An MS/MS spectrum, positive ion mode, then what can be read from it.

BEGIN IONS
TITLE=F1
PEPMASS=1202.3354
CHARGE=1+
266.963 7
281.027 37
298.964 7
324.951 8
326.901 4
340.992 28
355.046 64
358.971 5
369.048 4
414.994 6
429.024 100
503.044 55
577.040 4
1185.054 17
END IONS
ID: Likely siloxane background ion. This scan alone may not settle the call. (p = 0.93). Eluted at 1544 s.

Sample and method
Acquired on: LTQ Velos ETD
Method: LC-MS/MS lipidomics, positive mode
Run type: blank
Project: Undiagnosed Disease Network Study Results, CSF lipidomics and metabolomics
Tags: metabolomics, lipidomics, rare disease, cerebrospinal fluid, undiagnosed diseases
